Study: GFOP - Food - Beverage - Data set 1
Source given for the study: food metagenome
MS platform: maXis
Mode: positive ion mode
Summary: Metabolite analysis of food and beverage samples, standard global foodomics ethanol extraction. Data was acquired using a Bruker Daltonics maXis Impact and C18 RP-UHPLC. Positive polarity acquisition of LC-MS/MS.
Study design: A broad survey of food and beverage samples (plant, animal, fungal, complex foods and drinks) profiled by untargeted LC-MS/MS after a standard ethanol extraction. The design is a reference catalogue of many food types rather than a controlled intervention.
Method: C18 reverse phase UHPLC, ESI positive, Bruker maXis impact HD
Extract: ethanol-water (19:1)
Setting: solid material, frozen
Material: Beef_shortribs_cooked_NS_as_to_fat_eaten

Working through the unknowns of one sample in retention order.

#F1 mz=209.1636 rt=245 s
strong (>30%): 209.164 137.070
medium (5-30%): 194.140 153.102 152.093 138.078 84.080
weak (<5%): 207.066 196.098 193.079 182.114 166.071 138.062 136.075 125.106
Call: Best ion formula, uncertain: C12H21N2O+. Estimated probability 0.70.
Peaks:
m/z 209.164 precursor
m/z 153.102 C8H13N2O+ (loss of C4H8)
m/z 137.070 C7H9N2O+ (loss of C5H12)
m/z 136.075 C8H10NO+ (loss of C4H11N)
m/z 125.106 C7H13N2+ (loss of C5H8O)
m/z 84.080 C5H10N+
Structure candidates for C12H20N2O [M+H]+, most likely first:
5-sec-Butyl-2-isopropyl-3-methoxypyrazine, CCC(C)c1cnc(C(C)C)c(OC)n1 0.16
3,6-Di-sec-butyl-2(1H)-pyrazinone, CCC(C)c1cnc(C(C)CC)c(=O)[nH]1 0.04
5-Isobutyl-2-isopropyl-3-methoxypyrazine, COc1nc(CC(C)C)cnc1C(C)C 0.04
something else 0.76

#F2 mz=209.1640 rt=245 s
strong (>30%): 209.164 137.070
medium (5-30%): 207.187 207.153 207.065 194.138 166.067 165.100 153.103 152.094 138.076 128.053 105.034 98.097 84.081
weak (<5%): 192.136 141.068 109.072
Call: C12H21N2O+; most likely C12H20N2O as [M+H]+. No structure assigned. Estimated probability 0.77.
Peaks:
m/z 209.164 precursor
m/z 192.136 C12H18NO+ (loss of NH3)
m/z 165.100 C9H13N2O+ (loss of C3H8)
m/z 153.103 C8H13N2O+ (loss of C4H8)
m/z 137.070 C7H9N2O+ (loss of C5H12)
m/z 105.034 C7H5O+
m/z 98.097 C6H12N+
m/z 84.081 C5H10N+
Structure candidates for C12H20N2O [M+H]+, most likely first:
5-sec-Butyl-2-isopropyl-3-methoxypyrazine, CCC(C)c1cnc(C(C)C)c(OC)n1 0.10
5-Isobutyl-2-isopropyl-3-methoxypyrazine, COc1nc(CC(C)C)cnc1C(C)C 0.09
3,6-Di-sec-butyl-2(1H)-pyrazinone, CCC(C)c1cnc(C(C)CC)c(=O)[nH]1 0.06
something else 0.75

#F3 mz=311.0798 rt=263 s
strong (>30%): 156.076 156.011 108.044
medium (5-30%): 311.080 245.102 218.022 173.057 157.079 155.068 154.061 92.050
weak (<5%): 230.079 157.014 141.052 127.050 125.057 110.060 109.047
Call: [M+H]+ of C12H14N4O4S, probably Sulfadimethoxine, COc1cc(NS(=O)(=O)c2ccc(N)cc2)nc(OC)n1. Estimated probability 0.79.
Peaks:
m/z 311.080 precursor
m/z 245.102 C12H13N4O2+ (loss of H2O2S)
m/z 218.022 C6H8N3O4S+ (loss of C6H7N)
m/z 156.076 C6H10N3O2+
m/z 156.011 C6H6NO2S+
m/z 154.061 C6H8N3O2+
m/z 108.044 C6H6NO+
m/z 92.050 C6H6N+
Structure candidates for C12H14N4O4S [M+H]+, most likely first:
Sulfadimethoxine, COc1cc(NS(=O)(=O)c2ccc(N)cc2)nc(OC)n1 0.79
sulphamoprine, COc1cc(OC)nc(NS(=O)(=O)c2ccc(N)cc2)n1 0.09
Sulfadoxine, COc1ncnc(NS(=O)(=O)c2ccc(N)cc2)c1OC 0.05
something else 0.07

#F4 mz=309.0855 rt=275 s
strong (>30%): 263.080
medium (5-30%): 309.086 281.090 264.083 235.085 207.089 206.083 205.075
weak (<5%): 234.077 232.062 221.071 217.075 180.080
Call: [M+H]+ of C17H12N2O4, probably Flazin, O=C(O)c1cc2c([nH]c3ccccc32)c(-c2ccc(CO)o2)n1. Estimated probability 0.81.
Peaks:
m/z 309.086 precursor
m/z 281.090 C16H13N2O3+ (loss of CO)
m/z 263.080 C16H11N2O2+ (loss of CH2O2)
m/z 235.085 C15H11N2O+ (loss of C2H2O3)
m/z 207.089 C14H11N2+
m/z 205.075 C14H9N2+
Structure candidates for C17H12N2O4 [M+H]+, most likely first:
Flazin, O=C(O)c1cc2c([nH]c3ccccc32)c(-c2ccc(CO)o2)n1 0.81
something else 0.19

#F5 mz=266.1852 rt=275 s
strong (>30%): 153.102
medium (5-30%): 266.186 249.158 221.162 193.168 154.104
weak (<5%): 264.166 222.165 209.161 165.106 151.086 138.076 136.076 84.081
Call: Neutral losses: NH3 to 249.158, CH3NO to 221.162. Candidate ion formulas, none certain: C14H24N3O2+, score 0.88. If right, neutral C14H23N3O2, [M+H]+. If C14H24N3O2+: fragment formulas: 249.158 C14H21N2O2+, 221.162 C13H21N2O+, 193.168 C12H21N2+, 153.102 C8H13N2O+. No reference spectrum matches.

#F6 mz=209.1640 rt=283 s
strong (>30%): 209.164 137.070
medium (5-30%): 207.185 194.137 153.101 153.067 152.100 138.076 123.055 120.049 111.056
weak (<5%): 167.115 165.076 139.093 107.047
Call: Best ion formula, uncertain: C12H21N2O+. This ion alone may not settle the call. Estimated probability 0.69.
Peaks:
m/z 209.164 precursor
m/z 153.101 C8H13N2O+ (loss of C4H8)
m/z 137.070 C7H9N2O+ (loss of C5H12)
m/z 123.055 C6H7N2O+ (loss of C6H14)
m/z 111.056 C5H7N2O+ (loss of C7H14)
m/z 107.047 C7H7O+

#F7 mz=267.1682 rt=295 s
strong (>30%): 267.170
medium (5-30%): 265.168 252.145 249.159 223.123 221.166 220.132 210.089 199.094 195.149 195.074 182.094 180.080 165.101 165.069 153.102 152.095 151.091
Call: Best ion formula, uncertain: C14H23N2O3+. Estimated probability 0.52.
Peaks:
m/z 249.159 C14H21N2O2+ (loss of H2O)
m/z 221.166 C13H21N2O+ (loss of CH2O2)
m/z 220.132 C13H18NO2+ (loss of CH5NO)
m/z 195.149 C11H19N2O+ (loss of C3H4O2)
m/z 195.074 C9H11N2O3+ (loss of C5H12)
m/z 182.094 C13H12N+ (loss of CH11NO3)
m/z 165.101 C9H13N2O+
m/z 153.102 C8H13N2O+

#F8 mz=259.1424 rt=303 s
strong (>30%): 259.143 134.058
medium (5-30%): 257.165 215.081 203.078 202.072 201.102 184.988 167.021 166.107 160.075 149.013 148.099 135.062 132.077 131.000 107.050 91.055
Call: C15H19N2O2+; most likely C15H18N2O2 as [M+H]+. No structure assigned. A better scan would help confirm this. Estimated probability 0.85.
Peaks:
m/z 259.143 precursor
m/z 215.081 C12H11N2O2+ (loss of C3H8)
m/z 203.078 C11H11N2O2+ (loss of C4H8)
m/z 201.102 C12H13N2O+ (loss of C3H6O)
m/z 160.075 C10H10NO+ (loss of C5H9NO)
m/z 134.058 C8H8NO+
m/z 107.050 C7H7O+
m/z 91.055 C7H7+

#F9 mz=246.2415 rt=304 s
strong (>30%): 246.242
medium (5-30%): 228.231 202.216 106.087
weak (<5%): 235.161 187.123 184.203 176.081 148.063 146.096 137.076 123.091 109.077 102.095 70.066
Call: C14H32NO2+; most likely C14H31NO2 as [M+H]+. No structure assigned. Estimated probability 0.83.
Peaks:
m/z 246.242 precursor
m/z 228.231 C14H30NO+ (loss of H2O)
m/z 202.216 C12H28NO+ (loss of C2H4O)
m/z 184.203 C12H26N+ (loss of C2H6O2)
m/z 106.087 C4H12NO2+
m/z 70.066 C4H8N+

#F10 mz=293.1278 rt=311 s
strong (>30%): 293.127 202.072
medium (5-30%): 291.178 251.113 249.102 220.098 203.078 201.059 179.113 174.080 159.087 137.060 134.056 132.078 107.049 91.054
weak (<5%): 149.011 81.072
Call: C18H17N2O2+; most likely C18H16N2O2 as [M+H]+. No structure assigned. A better scan would help confirm this. Estimated probability 0.75.
Peaks:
m/z 293.127 precursor
m/z 249.102 C16H13N2O+ (loss of C2H4O)
m/z 137.060 C8H9O2+
m/z 107.049 C7H7O+
m/z 91.054 C7H7+

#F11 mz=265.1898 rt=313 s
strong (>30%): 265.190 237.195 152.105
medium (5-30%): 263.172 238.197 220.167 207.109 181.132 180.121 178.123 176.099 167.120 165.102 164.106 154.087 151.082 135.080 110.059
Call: Best ion formula, uncertain: C15H25N2O2+. Estimated probability 0.52.
Peaks:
m/z 265.190 precursor
m/z 237.195 C14H25N2O+ (loss of CO)
m/z 220.167 C14H22NO+ (loss of CH3NO)
m/z 181.132 C10H17N2O+ (loss of C5H8O)
m/z 178.123 C11H16NO+ (loss of C4H9NO)
m/z 165.102 C9H13N2O+
m/z 164.106 C10H14NO+
m/z 154.087 C8H12NO2+
m/z 152.105 C9H14NO+
m/z 135.080 C9H11O+
m/z 110.059 C6H8NO+

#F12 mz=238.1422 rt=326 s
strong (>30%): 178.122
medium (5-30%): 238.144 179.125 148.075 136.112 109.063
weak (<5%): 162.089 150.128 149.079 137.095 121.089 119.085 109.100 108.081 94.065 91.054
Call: C13H20NO3+; most likely C13H19NO3 as [M+H]+. No structure assigned. Estimated probability 0.86.
Peaks:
m/z 238.144 precursor
m/z 178.122 C11H16NO+ (loss of C2H4O2)
m/z 150.128 C10H16N+ (loss of C3H4O3)
m/z 148.075 C9H10NO+ (loss of C4H10O2)
m/z 137.095 C9H13O+
m/z 136.112 C9H14N+
m/z 119.085 C9H11+
m/z 109.063 C7H9O+

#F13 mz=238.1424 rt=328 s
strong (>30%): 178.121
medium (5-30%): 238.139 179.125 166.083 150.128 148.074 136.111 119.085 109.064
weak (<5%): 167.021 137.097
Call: C13H20NO3+; most likely C13H19NO3 as [M+H]+. No structure assigned. Estimated probability 0.86.
Peaks:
m/z 178.121 C11H16NO+ (loss of C2H4O2)
m/z 150.128 C10H16N+ (loss of C3H4O3)
m/z 148.074 C9H10NO+ (loss of C4H10O2)
m/z 136.111 C9H14N+
m/z 119.085 C9H11+
m/z 109.064 C7H9O+

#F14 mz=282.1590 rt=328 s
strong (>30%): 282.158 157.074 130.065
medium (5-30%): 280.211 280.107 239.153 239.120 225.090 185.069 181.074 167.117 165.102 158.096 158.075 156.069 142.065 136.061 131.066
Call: C17H20N3O+; most likely C17H19N3O as [M+H]+. No structure assigned. Estimated probability 0.82.
Peaks:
m/z 282.158 precursor
m/z 239.153 C16H19N2+ (loss of HNCO)
m/z 185.069 C11H9N2O+ (loss of C6H11N)
m/z 181.074 C12H9N2+
m/z 167.117 C9H15N2O+
m/z 165.102 C9H13N2O+
m/z 158.096 C11H12N+
m/z 157.074 C10H9N2+
m/z 142.065 C10H8N+
m/z 130.065 C9H8N+
Structure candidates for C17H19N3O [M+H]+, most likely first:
CC(C)CCc1nc(O)c(C=C2C=Nc3ccccc32)[nH]1 (in silico) 0.14
CCCCCc1nc(O)c(C=C2C=Nc3ccccc32)[nH]1 (in silico) 0.04
something else 0.82

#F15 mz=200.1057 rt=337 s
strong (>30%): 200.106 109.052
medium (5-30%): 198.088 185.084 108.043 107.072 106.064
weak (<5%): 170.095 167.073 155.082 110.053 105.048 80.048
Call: [M+H]+ of C13H13NO; a weak lead is 3-(4-methylanilino)phenol, Cc1ccc(Nc2cccc(O)c2)cc1 or something close to it. Estimated probability 0.50.
Peaks:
m/z 200.106 precursor
m/z 108.043 C6H6NO+ (loss of C7H8)
m/z 106.064 C7H8N+ (loss of C6H6O)

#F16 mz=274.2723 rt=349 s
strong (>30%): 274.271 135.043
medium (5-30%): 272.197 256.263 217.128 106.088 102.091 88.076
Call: The ion is C16H36NO2+.

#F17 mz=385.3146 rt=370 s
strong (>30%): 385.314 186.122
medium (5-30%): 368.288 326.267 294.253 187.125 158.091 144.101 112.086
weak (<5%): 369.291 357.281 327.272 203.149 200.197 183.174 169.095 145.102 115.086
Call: Likely Ethyl lauroyl arginate, CCCCCCCCCCCC(=O)NC(CCCN=C(N)N)C(=O)OCC or a close isomer (C20H40N4O3, [M+H]+). Estimated probability 0.79.
Peaks:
m/z 385.314 precursor
m/z 368.288 C20H38N3O3+ (loss of NH3)
m/z 357.281 C18H37N4O3+ (loss of C2H4)
m/z 326.267 C19H36NO3+ (loss of CH5N3)
m/z 294.253 C17H32N3O+ (loss of C3H9NO2)
m/z 203.149 C8H19N4O2+
m/z 186.122 C8H16N3O2+
m/z 183.174 C12H23O+
m/z 169.095 C8H13N2O2+
m/z 158.091 C6H12N3O2+
m/z 144.101 C7H14NO2+
m/z 115.086 C5H11N2O+
m/z 112.086 C5H10N3+
Structure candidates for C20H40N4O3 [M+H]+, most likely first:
Ethyl lauroyl arginate, CCCCCCCCCCCC(=O)NC(CCCN=C(N)N)C(=O)OCC 0.79
something else 0.21

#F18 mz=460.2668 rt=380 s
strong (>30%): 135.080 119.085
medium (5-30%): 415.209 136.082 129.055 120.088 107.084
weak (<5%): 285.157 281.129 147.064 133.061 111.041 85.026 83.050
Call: Formula: undetermined. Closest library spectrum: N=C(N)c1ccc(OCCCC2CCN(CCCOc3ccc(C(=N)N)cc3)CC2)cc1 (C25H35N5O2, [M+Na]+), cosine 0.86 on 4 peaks; too weak to name it.

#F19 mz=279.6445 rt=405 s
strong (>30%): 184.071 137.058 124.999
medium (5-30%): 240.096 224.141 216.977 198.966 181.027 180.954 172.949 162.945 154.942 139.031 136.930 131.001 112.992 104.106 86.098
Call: Formula: undetermined. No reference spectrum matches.

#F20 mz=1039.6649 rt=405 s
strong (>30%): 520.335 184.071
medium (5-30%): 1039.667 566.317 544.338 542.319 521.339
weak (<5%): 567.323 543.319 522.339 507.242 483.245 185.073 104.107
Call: Best ion formula, uncertain: C52H101N2O14P2+. Estimated probability 0.78.
Peaks:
m/z 1039.667 precursor
m/z 184.071 C5H15NO4P+

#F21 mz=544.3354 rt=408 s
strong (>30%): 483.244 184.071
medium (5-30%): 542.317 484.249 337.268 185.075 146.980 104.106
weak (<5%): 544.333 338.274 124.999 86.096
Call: Likely the lipid LPC 20:4 (C28H50NO7P, [M+H]+). Estimated probability 0.73.
Peaks:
m/z 544.333 precursor
m/z 184.071 C5H15NO4P+
m/z 104.106 C5H14NO+
m/z 86.096 C5H12N+

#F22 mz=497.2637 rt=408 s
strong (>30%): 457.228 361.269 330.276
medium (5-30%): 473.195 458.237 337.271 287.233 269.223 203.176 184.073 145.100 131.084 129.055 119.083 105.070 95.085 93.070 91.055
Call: Small ions: 93.070 C7H9+. Formula: undetermined. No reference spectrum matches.

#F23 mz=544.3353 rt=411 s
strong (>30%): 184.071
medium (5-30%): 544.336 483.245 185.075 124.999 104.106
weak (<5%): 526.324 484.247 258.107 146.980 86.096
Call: Likely the lipid LPC 20:4 (C28H50NO7P, [M+H]+). Estimated probability 0.73.
Peaks:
m/z 544.336 precursor
m/z 526.324 C28H49NO6P+ (loss of H2O)
m/z 184.071 C5H15NO4P+
m/z 124.999 C2H6O4P+
m/z 104.106 C5H14NO+

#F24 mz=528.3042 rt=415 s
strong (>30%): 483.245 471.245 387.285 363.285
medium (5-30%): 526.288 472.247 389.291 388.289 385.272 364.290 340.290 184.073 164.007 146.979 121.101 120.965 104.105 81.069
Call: Best ion formula, uncertain: C27H47NO7P+. Estimated probability 0.76.
Peaks:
m/z 483.245 C25H40O7P+ (loss of C2H7N)
m/z 471.245 C24H40O7P+ (loss of C3H7N)
m/z 387.285 C25H39O3+
m/z 363.285 C23H39O3+
m/z 121.101 C9H13+
m/z 104.105 C5H14NO+
m/z 81.069 C6H9+

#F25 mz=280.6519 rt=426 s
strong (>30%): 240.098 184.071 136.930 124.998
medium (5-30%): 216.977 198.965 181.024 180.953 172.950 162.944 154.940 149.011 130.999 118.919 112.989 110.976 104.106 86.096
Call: Likely inorganic or metal-containing ion. A better scan would help confirm this. Estimated probability 0.52.
